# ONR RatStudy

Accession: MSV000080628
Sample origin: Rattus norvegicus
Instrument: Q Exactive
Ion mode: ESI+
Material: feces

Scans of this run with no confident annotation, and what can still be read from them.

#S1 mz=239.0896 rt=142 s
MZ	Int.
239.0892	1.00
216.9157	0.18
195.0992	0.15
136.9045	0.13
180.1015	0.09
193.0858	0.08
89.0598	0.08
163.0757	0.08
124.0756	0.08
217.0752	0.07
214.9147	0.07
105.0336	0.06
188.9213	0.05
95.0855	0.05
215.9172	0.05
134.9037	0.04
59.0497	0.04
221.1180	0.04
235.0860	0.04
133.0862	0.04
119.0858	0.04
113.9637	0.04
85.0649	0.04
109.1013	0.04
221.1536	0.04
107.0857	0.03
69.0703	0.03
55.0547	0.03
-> Ion formula probably C10H16NaO5+. This scan alone may not settle the call.

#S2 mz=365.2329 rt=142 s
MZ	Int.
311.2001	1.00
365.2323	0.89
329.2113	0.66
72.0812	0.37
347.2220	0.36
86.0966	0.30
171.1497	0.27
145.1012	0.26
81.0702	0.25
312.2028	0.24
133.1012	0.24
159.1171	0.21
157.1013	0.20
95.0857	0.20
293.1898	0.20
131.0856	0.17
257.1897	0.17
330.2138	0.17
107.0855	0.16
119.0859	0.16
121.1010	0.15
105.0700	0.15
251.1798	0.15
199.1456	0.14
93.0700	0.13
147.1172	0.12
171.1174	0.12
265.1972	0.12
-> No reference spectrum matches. No confident formula. Losses from the precursor: H2O to 347.2220, 2 H2O to 329.2113, 3 H2O to 311.2001. Fragments with one fitting formula: 171.1174 C13H15+, 159.1171 C12H15+, 157.1013 C12H13+, 147.1172 C11H15+, 145.1012 C11H13+, 133.1012 C10H13+, 131.0856 C10H11+, 119.0859 C9H11+, 107.0855 C8H11+, 105.0700 C8H9+, 95.0857 C7H11+, 93.0700 C7H9+, 86.0966 C5H12N+, 81.0702 C6H9+, 72.0812 C4H10N+.

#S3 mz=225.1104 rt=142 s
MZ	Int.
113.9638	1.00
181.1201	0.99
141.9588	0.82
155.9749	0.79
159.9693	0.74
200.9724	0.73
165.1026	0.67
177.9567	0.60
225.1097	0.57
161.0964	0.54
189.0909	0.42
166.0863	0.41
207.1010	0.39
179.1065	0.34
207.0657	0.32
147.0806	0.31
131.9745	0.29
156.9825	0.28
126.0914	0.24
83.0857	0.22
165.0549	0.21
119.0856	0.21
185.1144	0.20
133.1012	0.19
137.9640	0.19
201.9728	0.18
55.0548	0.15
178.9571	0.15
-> Ion formula probably C10H18NaO4+. This spectrum alone may not be enough to confirm it. Some main peaks are unassigned, so the spectrum may be mixed.

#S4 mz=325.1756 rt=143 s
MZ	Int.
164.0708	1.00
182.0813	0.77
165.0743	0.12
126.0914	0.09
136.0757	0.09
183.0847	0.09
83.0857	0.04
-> Ion formula probably C16H25N2O5+. This spectrum alone may not be enough to confirm it. Estimated probability 0.72.
Peaks:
- 182.0813 = C9H12NO3+ loss of C7H13NO2
- 164.0708 = C9H10NO2+ loss of C7H15NO3
- 136.0757 = C8H10NO+ loss of C8H15NO4
- 126.0914 = C7H12NO+ loss of C9H13NO4
- 83.0857 = C6H11+

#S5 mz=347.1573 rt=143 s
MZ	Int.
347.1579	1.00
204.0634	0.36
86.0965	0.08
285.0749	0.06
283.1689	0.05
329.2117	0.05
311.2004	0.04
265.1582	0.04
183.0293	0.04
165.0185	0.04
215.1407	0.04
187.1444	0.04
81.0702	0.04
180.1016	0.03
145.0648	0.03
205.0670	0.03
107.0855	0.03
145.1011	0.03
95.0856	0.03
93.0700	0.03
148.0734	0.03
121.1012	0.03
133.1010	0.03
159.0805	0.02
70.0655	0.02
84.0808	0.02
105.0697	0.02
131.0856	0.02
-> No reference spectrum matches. No confident formula. Fragments with one fitting formula: 145.1011 C11H13+, 133.1010 C10H13+, 131.0856 C10H11+, 107.0855 C8H11+, 105.0697 C8H9+, 95.0856 C7H11+, 93.0700 C7H9+, 86.0965 C5H12N+, 84.0808 C5H10N+, 81.0702 C6H9+, 70.0655 C4H8N+.

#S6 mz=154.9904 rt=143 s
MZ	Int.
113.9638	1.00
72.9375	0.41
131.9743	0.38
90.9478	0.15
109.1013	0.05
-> Reads as inorganic or metal-containing ion. Estimated probability 0.80.

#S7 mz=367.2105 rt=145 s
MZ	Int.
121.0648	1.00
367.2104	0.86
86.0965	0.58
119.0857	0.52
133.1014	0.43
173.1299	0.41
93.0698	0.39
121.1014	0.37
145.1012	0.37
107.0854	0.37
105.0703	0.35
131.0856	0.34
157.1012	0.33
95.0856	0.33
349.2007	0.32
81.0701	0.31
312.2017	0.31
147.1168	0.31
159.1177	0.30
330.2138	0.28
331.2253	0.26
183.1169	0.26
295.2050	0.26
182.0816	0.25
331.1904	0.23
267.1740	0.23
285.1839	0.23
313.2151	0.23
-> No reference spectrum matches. No confident formula. Losses from the precursor: H2O to 349.2007, 2 H2O to 331.1904. Fragments with one fitting formula: 159.1177 C12H15+, 157.1012 C12H13+, 147.1168 C11H15+, 145.1012 C11H13+, 133.1014 C10H13+, 131.0856 C10H11+, 119.0857 C9H11+, 107.0854 C8H11+, 105.0703 C8H9+, 95.0856 C7H11+, 93.0698 C7H9+, 86.0965 C5H12N+, 81.0701 C6H9+.

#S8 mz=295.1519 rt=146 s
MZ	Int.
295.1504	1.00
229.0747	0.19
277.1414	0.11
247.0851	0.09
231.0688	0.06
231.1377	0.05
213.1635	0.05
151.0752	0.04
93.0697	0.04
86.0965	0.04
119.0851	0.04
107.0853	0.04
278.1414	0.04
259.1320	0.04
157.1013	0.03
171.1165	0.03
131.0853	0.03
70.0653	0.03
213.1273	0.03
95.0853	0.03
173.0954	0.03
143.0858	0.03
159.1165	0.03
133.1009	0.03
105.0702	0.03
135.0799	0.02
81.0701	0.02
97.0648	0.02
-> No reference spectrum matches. No confident formula. Losses from the precursor: H2O to 277.1414, 2 H2O to 259.1320. Fragments with one fitting formula: 171.1165 C13H15+, 159.1165 C12H15+, 157.1013 C12H13+, 143.0858 C11H11+, 133.1009 C10H13+, 131.0853 C10H11+, 119.0851 C9H11+, 107.0853 C8H11+, 105.0702 C8H9+, 95.0853 C7H11+, 93.0697 C7H9+, 86.0965 C5H12N+, 81.0701 C6H9+, 70.0653 C4H8N+.

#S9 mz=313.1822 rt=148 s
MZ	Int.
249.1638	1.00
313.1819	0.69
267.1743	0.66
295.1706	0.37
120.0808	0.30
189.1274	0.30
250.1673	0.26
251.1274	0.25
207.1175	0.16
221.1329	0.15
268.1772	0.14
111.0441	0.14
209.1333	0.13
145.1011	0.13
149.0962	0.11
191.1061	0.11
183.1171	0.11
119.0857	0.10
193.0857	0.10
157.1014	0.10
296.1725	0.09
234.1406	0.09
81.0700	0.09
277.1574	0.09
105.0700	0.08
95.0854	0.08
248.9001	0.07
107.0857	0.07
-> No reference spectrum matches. No confident formula. Losses from the precursor: H2O to 295.1706. Fragments with one fitting formula: 157.1014 C12H13+, 119.0857 C9H11+, 107.0857 C8H11+, 105.0700 C8H9+, 95.0854 C7H11+, 81.0700 C6H9+.

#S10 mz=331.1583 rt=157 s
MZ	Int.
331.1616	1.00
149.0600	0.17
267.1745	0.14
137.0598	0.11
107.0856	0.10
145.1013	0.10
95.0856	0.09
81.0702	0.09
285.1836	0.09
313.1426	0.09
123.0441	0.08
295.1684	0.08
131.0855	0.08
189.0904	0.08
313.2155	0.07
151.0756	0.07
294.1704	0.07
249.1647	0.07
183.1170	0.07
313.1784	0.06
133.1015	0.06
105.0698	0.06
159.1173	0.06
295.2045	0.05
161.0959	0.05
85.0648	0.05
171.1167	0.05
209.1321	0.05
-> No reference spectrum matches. Tentative formulas, best first: C19H24ClN2O+ (72% of fragment height). Fragments with one fitting formula: 171.1167 C13H15+, 159.1173 C12H15+, 145.1013 C11H13+, 133.1015 C10H13+, 131.0855 C10H11+, 107.0856 C8H11+, 105.0698 C8H9+, 95.0856 C7H11+, 81.0702 C6H9+.

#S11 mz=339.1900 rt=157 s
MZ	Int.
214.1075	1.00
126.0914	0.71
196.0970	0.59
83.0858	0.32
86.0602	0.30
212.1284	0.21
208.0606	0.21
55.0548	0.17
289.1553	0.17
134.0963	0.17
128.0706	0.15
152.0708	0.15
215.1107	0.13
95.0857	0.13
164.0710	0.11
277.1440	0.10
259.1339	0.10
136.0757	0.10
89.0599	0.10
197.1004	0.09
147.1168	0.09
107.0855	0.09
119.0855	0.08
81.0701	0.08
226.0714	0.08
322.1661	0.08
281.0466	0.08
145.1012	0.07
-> Ion formula probably C17H27N2O5+. This ion alone may not settle the call. Estimated probability 0.66.
Peaks:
- 322.1661 = C17H24NO5+ loss of NH3
- 289.1553 = C16H21N2O3+ loss of CH6O2
- 277.1440 = C16H21O4+ loss of CH6N2O
- 259.1339 = C16H19O3+ loss of CH8N2O2
- 226.0714 = C10H12NO5+ loss of C7H15N
- 214.1075 = C10H16NO4+ loss of C7H11NO
- 212.1284 = C11H18NO3+ loss of C6H9NO2
- 208.0606 = C10H10NO4+ loss of C7H17NO
- 196.0970 = C10H14NO3+ loss of C7H13NO2
- 164.0710 = C9H10NO2+ loss of C8H17NO3
- 152.0708 = C8H10NO2+ loss of C9H17NO3
- 147.1168 = C11H15+ loss of C6H12N2O5
- 145.1012 = C11H13+ loss of C6H14N2O5
- 136.0757 = C8H10NO+
- 134.0963 = C9H12N+
- 128.0706 = C6H10NO2+
- 126.0914 = C7H12NO+
- 119.0855 = C9H11+
- 107.0855 = C8H11+
- 95.0857 = C7H11+
- 86.0602 = C4H8NO+
- 83.0858 = C6H11+
- 81.0701 = C6H9+
- 55.0548 = C4H7+

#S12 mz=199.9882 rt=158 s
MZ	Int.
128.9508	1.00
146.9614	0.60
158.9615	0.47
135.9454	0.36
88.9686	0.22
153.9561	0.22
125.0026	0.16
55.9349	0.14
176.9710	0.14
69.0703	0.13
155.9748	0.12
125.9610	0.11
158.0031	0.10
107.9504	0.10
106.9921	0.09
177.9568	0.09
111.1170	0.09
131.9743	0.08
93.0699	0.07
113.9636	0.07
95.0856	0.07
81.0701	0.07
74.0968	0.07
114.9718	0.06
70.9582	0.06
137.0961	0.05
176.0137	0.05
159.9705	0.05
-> Reads as inorganic or metal-containing ion. Estimated probability 0.80.

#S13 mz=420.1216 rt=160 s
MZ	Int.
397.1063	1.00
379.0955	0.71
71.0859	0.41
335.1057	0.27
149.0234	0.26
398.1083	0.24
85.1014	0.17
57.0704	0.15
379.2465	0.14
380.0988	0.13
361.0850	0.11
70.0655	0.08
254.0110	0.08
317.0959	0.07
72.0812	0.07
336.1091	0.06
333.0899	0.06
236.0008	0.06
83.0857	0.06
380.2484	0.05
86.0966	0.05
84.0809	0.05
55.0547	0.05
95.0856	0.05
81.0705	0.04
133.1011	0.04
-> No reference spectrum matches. No confident formula. Fragments with one fitting formula: 85.1014 C6H13+, 83.0857 C6H11+, 72.0812 C4H10N+, 71.0859 C5H11+, 70.0655 C4H8N+, 57.0704 C4H9+.

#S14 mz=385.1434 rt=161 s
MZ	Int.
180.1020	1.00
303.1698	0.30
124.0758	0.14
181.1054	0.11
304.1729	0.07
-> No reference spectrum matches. Tentative formulas, best first: C17H25N2O6S+ (92% of fragment height).

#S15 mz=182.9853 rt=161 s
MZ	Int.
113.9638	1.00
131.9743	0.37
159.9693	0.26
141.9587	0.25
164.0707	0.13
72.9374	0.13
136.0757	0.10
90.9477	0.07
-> Reads as inorganic or metal-containing ion. Estimated probability 0.80.
